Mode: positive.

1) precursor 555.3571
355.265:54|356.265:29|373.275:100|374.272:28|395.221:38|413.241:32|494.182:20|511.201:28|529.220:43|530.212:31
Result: Best ion formula, uncertain: C30H51O9+. A better scan would help confirm this. Much of the strong signal is not assigned to this ion. tR 4.5 min.

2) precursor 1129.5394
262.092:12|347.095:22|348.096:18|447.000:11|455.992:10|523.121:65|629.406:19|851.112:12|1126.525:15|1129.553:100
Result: Composition C53H86NaO24+; not identified further. Another ion of the same compound would help confirm this. tR 3.5 min.

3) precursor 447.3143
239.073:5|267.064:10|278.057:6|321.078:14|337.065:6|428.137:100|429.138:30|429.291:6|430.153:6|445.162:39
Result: Best ion formula, uncertain: C27H43O5+. A better scan would help confirm this. Much of the strong signal is not assigned to this ion. tR 4.3 min.

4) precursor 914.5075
129.057:15|141.020:22|203.177:21|423.363:91 [C30H47O+]|424.361:25 [C29H46NO+]|441.373:100 [C30H49O2+]|442.375:25|599.395:21 [C36H55O7+]|617.405:18 [C36H57O8+]|635.418:23 [C36H59O9+]
Result: Best ion formula, uncertain: C46H76NO17+. tR 4.7 min.

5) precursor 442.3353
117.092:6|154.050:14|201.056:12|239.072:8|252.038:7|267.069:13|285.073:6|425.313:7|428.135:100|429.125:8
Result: Best ion formula, uncertain: C21H48NO8+. A better scan would help confirm this. Much of the strong signal is not assigned to this ion. tR 3.9 min.

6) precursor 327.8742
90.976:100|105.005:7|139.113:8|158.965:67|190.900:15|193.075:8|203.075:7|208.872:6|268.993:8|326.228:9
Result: Reads as inorganic or metal-containing ion. tR 10.1 min.

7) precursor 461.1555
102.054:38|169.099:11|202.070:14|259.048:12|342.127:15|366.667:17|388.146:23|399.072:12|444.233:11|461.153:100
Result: Small ions: 102.054 C4H8NO2+. No confident formula. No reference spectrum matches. tR 2.4 min.

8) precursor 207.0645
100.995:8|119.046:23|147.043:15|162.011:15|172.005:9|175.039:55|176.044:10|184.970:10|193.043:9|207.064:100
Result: Composition C11H11O4+; not identified further. tR 2.7 min.

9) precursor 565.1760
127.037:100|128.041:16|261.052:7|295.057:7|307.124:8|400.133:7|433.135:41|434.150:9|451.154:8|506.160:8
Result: Precursor loses C5H8O4 to 433.135. No confident formula. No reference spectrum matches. tR 2.1 min.

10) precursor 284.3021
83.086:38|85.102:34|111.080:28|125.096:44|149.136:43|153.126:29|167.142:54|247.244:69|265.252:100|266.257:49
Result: Small ions: 83.086 C6H11+. No confident formula. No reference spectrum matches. tR 7.6 min.

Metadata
Organism or sample type: Homo sapiens
Mass spectrometer: impact
Extract: ethanol-water (9:1)
Time: day 2
Method: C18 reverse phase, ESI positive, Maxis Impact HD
Clinical group: healthy
Material: feces
Study: Malawi Legume Study
